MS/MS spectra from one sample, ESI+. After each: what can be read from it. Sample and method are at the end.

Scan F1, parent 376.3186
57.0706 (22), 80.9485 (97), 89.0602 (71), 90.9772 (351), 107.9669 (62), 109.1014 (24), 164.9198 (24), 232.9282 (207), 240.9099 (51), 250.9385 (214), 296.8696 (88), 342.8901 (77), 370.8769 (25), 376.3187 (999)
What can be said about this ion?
Tentative composition C22H43NNaO2+. Another ion of the same compound would help confirm this. It comes off at 279 s.

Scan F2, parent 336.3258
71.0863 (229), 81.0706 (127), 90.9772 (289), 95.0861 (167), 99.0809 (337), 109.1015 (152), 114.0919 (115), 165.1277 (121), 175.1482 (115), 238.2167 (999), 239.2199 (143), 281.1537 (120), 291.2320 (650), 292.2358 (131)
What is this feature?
C22H42NO+; most likely C22H41NO as [M+H]+. No structure assigned. (p = 0.72). It comes off at 280 s.
Peaks:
- 238.2167 C15H28NO+ (C7H14 lost)
- 175.1482 C13H19+
- 165.1277 C11H17O+
- 114.0919 C6H12NO+
- 109.1015 C8H13+
- 99.0809 C6H11O+
- 95.0861 C7H11+
- 81.0706 C6H9+
- 71.0863 C5H11+

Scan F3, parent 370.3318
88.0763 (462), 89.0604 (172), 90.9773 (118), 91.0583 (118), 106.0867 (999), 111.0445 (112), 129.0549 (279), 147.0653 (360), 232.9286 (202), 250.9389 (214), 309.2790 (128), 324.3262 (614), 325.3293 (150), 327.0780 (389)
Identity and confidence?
Probably FA 18:1 amide of diethanolamine, C22H43NO3, as [M+H]+. (p = 0.77). It comes off at 281 s.
Peaks:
- 324.3262 C21H42NO+ (CH2O2 lost)
- 309.2790 C20H37O2+ (C2H7NO lost)
- 129.0549 C6H9O3+
- 111.0445 C6H7O2+
- 106.0867 C4H12NO2+
- 88.0763 C4H10NO+

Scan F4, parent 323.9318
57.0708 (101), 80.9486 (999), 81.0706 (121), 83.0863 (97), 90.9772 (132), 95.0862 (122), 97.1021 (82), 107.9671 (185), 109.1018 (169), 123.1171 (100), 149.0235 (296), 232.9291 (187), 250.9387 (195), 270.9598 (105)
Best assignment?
Likely inorganic or metal-containing ion. A better scan would help confirm this. (p = 0.78). It comes off at 283 s.

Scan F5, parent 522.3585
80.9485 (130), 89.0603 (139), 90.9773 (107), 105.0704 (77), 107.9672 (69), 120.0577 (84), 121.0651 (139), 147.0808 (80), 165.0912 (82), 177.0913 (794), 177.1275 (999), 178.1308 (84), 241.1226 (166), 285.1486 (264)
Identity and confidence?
Tentative composition C33H48NO4+. A better scan would help confirm this. (p = 0.72). It comes off at 284 s.
Peaks:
- 285.1486 C18H21O3+
- 241.1226 C16H17O2+
- 177.1275 C12H17O+
- 177.0913 C11H13O2+
- 165.0912 C10H13O2+
- 147.0808 C10H11O+
- 121.0651 C8H9O+
- 105.0704 C8H9+
Chance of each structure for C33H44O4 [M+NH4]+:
- 0.12 Cc1cc(Cc2cc(C)cc(C(C)(C)C)c2O)c(OCCO)c(Cc2cc(C)cc(C(C)(C)C)c2O)c1 (in silico)
- 0.88 not listed

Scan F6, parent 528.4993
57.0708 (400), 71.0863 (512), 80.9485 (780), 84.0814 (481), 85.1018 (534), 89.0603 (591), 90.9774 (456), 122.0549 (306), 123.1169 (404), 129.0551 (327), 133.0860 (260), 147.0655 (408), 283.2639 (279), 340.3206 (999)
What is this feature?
Tentative composition C32H66NO4+. (p = 0.50). It comes off at 285 s.
Peaks:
- 340.3206 C21H42NO2+
- 283.2639 C18H35O2+
- 147.0655 C6H11O4+
- 129.0551 C6H9O3+
- 85.1018 C6H13+
- 71.0863 C5H11+
- 57.0708 C4H9+

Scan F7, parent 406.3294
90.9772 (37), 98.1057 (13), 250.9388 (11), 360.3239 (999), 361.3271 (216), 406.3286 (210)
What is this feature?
The ion is C23H45NNaO3+. A better scan would help confirm this. (p = 0.90). It comes off at 286 s.
Peaks:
- 406.3286 C23H45NNaO3+ precursor
- 360.3239 C22H43NNaO+ (CH2O2 lost)
Chance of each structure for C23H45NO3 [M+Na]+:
- 0.21 Serinolamide A, CCCCCCCCCCCCCC=CCCC(=O)N(C)C(CO)COC
- 0.03 11-(dodecanoylamino)undecanoic acid, CCCCCCCCCCCC(=O)NCCCCCCCCCCC(=O)O
- 0.76 not listed

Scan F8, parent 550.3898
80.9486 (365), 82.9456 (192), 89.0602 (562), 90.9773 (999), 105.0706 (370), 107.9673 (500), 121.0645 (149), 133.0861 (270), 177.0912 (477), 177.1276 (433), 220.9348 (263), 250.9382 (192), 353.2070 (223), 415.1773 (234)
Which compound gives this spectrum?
Fragments with one fitting formula: 105.0706 C8H9+, 89.0602 C4H9O2+. Often a marker: 89.0602 (polyethylene glycol unit); isomers are possible. No confident formula. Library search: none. It comes off at 286 s.

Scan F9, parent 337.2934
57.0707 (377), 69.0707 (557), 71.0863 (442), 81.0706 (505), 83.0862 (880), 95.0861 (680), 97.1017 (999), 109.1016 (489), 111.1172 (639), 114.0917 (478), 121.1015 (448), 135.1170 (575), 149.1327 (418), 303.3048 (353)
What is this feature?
Fragments with one fitting formula: 149.1327 C11H17+, 135.1170 C10H15+, 121.1015 C9H13+, 114.0917 C6H12NO+, 111.1172 C8H15+, 109.1016 C8H13+, 97.1017 C7H13+, 95.0861 C7H11+, 83.0862 C6H11+, 81.0706 C6H9+, 71.0863 C5H11+, 69.0707 C5H9+, 57.0707 C4H9+. No confident formula. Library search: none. It comes off at 286 s.

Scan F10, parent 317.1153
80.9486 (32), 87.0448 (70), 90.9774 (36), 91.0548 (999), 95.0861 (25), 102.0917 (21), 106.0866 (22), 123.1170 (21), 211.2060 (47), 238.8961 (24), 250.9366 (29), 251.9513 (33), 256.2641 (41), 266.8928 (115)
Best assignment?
Fragments with one fitting formula: 91.0548 C7H7+, 87.0448 C4H7O2+. Often a marker: 91.0548 (benzyl or tropylium); isomers are possible. No confident formula. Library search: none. It comes off at 287 s.

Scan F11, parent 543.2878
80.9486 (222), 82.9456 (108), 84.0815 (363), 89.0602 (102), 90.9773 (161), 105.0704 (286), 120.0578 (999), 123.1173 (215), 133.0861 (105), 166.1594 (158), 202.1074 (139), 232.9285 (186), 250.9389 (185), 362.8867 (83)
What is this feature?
Fragments with one fitting formula: 166.1594 C11H20N+, 105.0704 C8H9+, 89.0602 C4H9O2+, 84.0815 C5H10N+. Often a marker: 84.0815 (lysine or pipecolate immonium); isomers are possible. No confident formula. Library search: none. It comes off at 287 s.

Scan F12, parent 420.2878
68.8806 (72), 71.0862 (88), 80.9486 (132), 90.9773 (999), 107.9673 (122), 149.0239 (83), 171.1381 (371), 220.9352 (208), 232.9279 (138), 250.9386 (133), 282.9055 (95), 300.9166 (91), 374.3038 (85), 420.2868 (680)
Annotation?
The ion is C26H39NNaO2+. Another ion of the same compound would help confirm this. Much of the strong signal is not assigned to this ion. It comes off at 287 s.

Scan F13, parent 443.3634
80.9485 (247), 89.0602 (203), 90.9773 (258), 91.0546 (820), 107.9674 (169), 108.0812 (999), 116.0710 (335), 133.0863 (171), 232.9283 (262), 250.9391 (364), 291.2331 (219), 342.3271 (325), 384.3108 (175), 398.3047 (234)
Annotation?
Fragments with one fitting formula: 133.0863 C6H13O3+, 116.0710 C5H10NO2+, 108.0812 C7H10N+, 91.0546 C7H7+, 89.0602 C4H9O2+. Often a marker: 133.0863 (polyethylene glycol unit), 91.0546 (benzyl or tropylium), 89.0602 (polyethylene glycol unit); isomers are possible. No confident formula. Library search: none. It comes off at 289 s.

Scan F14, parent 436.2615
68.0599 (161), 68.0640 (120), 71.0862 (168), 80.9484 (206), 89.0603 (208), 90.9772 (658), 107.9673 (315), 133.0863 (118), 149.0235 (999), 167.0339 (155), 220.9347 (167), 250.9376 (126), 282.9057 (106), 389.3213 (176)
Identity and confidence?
Fragments with one fitting formula: 133.0863 C6H13O3+, 89.0603 C4H9O2+, 71.0862 C5H11+. Often a marker: 89.0603 (polyethylene glycol unit); isomers are possible. No confident formula. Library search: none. It comes off at 289 s.

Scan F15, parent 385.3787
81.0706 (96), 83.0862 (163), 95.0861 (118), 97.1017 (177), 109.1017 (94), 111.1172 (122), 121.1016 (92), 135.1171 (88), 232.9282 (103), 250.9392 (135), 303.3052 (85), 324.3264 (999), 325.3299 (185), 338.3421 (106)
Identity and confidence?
Fragments with one fitting formula: 135.1171 C10H15+, 121.1016 C9H13+, 111.1172 C8H15+, 109.1017 C8H13+, 97.1017 C7H13+, 95.0861 C7H11+, 83.0862 C6H11+, 81.0706 C6H9+. Formula candidates: C23H49N2O2+ (84% of fragment height). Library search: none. It comes off at 291 s.

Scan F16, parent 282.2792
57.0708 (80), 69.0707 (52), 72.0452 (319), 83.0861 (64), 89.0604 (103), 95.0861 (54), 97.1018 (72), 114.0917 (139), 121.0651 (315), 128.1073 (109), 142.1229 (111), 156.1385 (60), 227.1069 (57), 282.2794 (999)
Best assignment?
A weak lead: FA 16:1 amide of dimethylamine, C18H35NO, [M+H]+. (p = 0.57). It comes off at 292 s.
Peaks:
- 282.2794 C18H36NO+ precursor
- 156.1385 C9H18NO+
- 142.1229 C8H16NO+
- 128.1073 C7H14NO+
- 114.0917 C6H12NO+
- 97.1018 C7H13+
- 95.0861 C7H11+
- 83.0861 C6H11+
- 72.0452 C3H6NO+
- 69.0707 C5H9+
- 57.0708 C4H9+

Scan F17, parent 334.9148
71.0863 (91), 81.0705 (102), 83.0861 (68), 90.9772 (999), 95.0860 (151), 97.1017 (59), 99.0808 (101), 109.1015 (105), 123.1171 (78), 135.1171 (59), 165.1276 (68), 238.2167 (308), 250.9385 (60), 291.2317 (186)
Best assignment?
Fragments with one fitting formula: 109.1015 C8H13+, 99.0808 C6H11O+, 97.1017 C7H13+, 95.0860 C7H11+, 83.0861 C6H11+, 81.0705 C6H9+, 71.0863 C5H11+. No confident formula. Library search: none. It comes off at 294 s.

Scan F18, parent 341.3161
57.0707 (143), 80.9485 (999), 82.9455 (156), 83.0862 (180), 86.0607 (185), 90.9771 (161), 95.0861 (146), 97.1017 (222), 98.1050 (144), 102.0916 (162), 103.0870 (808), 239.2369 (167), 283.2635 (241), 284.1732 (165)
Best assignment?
Fragments with one fitting formula: 103.0870 C4H11N2O+, 102.0916 C5H12NO+, 97.1017 C7H13+, 95.0861 C7H11+, 86.0607 C4H8NO+, 83.0862 C6H11+, 57.0707 C4H9+. No confident formula. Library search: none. It comes off at 295 s.

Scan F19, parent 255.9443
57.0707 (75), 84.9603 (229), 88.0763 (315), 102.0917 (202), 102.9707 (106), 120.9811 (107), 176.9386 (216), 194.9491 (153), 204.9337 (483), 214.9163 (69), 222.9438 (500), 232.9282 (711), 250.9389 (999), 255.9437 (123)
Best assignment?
Likely inorganic or metal-containing ion. (p = 0.80). It comes off at 296 s.

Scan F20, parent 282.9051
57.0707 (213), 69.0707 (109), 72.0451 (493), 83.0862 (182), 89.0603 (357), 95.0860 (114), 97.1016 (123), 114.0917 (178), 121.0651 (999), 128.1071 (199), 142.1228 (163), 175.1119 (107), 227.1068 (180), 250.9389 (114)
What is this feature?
Fragments with one fitting formula: 72.0451 C3H6NO+, 69.0707 C5H9+, 57.0707 C4H9+. No confident formula. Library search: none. It comes off at 297 s.

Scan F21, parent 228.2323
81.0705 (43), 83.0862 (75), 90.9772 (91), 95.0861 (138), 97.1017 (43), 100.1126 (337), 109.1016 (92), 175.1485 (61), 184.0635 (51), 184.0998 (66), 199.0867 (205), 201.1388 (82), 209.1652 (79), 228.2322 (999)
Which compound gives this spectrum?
Tentative composition C14H30NO+. The call may need more than this one scan. (p = 0.81). It comes off at 298 s.
Peaks:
- 228.2322 C14H30NO+ precursor
- 109.1016 C8H13+
- 100.1126 C6H14N+
- 97.1017 C7H13+
- 95.0861 C7H11+
- 83.0862 C6H11+
- 81.0705 C6H9+

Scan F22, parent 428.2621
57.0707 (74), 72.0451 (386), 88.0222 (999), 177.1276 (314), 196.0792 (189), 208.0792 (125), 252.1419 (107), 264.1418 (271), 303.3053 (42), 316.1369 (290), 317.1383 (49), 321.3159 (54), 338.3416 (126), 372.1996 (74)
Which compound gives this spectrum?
C26H38NO2S+; most likely C26H37NO2S as [M+H]+. No structure assigned. (p = 0.80). It comes off at 301 s.
Peaks:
- 372.1996 C22H30NO2S+ (C4H8 lost)
- 316.1369 C18H22NO2S+
- 264.1418 C15H22NOS+
- 252.1419 C14H22NOS+
- 208.0792 C11H14NOS+
- 196.0792 C10H14NOS+
- 177.1276 C12H17O+
- 88.0222 C3H6NS+
- 72.0451 C3H6NO+
- 57.0707 C4H9+
Chance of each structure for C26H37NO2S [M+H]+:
- 0.19 Cc1cc(Cc2cc(C)cc(C(C)(C)C)c2OC(=S)N(C)C)c(O)c(C(C)(C)C)c1 (in silico)
- 0.81 not listed

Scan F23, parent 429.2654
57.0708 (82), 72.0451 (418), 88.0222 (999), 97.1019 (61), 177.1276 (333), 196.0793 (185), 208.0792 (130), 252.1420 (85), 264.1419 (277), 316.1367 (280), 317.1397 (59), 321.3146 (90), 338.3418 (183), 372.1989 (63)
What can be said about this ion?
C26H38NO2S+; most likely C26H37NO2S as [M+H]+. No structure assigned. The selected precursor is its M+1 isotope peak. (p = 0.72). It comes off at 302 s.

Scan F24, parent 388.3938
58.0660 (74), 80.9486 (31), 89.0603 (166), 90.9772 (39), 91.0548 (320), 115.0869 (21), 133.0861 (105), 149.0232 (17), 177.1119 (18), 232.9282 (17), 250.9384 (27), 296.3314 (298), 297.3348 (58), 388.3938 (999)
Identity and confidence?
Likely N-Benzyldimethylstearyl ammonium, CCCCCCCCCCCCCCCCCC[N+](C)(C)Cc1ccccc1 or a close isomer (C27H50N, [M]+). (p = 0.84). It comes off at 302 s.
Peaks:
- 388.3938 C27H50N+ precursor
- 296.3314 C20H42N+ (C7H8 lost)
- 91.0548 C7H7+
- 58.0660 C3H8N+
Chance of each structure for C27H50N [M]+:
- 0.84 N-Benzyldimethylstearyl ammonium, CCCCCCCCCCCCCCCCCC[N+](C)(C)Cc1ccccc1
- 0.16 not listed

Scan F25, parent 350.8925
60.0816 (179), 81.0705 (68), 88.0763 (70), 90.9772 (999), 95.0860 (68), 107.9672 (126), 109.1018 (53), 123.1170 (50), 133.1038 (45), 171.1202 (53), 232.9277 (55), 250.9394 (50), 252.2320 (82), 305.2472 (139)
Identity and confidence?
Likely inorganic or metal-containing ion. A better scan would help confirm this. (p = 0.78). It comes off at 303 s.

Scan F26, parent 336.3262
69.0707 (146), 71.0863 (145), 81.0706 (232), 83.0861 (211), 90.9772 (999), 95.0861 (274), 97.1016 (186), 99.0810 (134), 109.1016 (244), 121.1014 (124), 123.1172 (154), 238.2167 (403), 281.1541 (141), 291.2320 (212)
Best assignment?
Tentative composition C22H42NO+. (p = 0.72). It comes off at 304 s.
Peaks:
- 238.2167 C15H28NO+ (C7H14 lost)
- 121.1014 C9H13+
- 109.1016 C8H13+
- 99.0810 C6H11O+
- 97.1016 C7H13+
- 95.0861 C7H11+
- 83.0861 C6H11+
- 81.0706 C6H9+
- 71.0863 C5H11+
- 69.0707 C5H9+

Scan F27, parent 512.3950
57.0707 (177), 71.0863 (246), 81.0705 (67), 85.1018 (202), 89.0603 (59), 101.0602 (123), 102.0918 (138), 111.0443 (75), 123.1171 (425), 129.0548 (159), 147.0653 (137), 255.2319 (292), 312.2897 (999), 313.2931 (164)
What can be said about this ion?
C29H54NO6+; most likely C29H53NO6 as [M+H]+. No structure assigned. (p = 0.72). It comes off at 305 s.
Peaks:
- 312.2897 C19H38NO2+
- 255.2319 C16H31O2+
- 147.0653 C6H11O4+
- 129.0548 C6H9O3+
- 111.0443 C6H7O2+
- 102.0918 C5H12NO+
- 101.0602 C5H9O2+
- 85.1018 C6H13+
- 81.0705 C6H9+
- 71.0863 C5H11+
- 57.0707 C4H9+
Chance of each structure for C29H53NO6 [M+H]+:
- 0.17 CCCCCCCCCCCCCC(=O)OCCN1C(C)(C)CC(OC(=O)CCC(=O)O)CC1(C)C (in silico)
- 0.83 not listed

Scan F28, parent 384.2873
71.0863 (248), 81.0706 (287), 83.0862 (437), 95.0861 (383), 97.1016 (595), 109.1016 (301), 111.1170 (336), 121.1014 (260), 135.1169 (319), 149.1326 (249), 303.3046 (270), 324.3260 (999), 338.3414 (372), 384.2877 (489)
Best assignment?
C23H39NNaO2+; most likely C23H39NO2 as [M+Na]+. No structure assigned. Another ion of the same compound would help confirm this. (p = 0.73). It comes off at 305 s.
Peaks:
- 384.2877 C23H39NNaO2+ precursor
- 303.3046 C22H39+ (CNNaO2 lost)
- 149.1326 C11H17+
- 135.1169 C10H15+
- 121.1014 C9H13+
- 111.1170 C8H15+
- 109.1016 C8H13+
- 97.1016 C7H13+
- 95.0861 C7H11+
- 83.0862 C6H11+
- 81.0706 C6H9+
- 71.0863 C5H11+

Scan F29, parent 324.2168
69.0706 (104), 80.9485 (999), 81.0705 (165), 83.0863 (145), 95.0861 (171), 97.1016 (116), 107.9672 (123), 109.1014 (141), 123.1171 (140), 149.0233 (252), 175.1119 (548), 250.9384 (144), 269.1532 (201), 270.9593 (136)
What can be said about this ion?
C18H30NO4+; most likely C18H26O4 as [M+NH4]+. No structure assigned. (p = 0.85). It comes off at 306 s.
Peaks:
- 175.1119 C12H15O+
- 149.0233 C8H5O3+
- 109.1014 C8H13+
- 97.1016 C7H13+
- 95.0861 C7H11+
- 83.0863 C6H11+
- 81.0705 C6H9+
- 69.0706 C5H9+

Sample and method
Source: Mus musculus
Acquired on: Q Exactive Plus
Material: cells
Treatment: imidacloprid
Strain: Neuro-2a
Dataset: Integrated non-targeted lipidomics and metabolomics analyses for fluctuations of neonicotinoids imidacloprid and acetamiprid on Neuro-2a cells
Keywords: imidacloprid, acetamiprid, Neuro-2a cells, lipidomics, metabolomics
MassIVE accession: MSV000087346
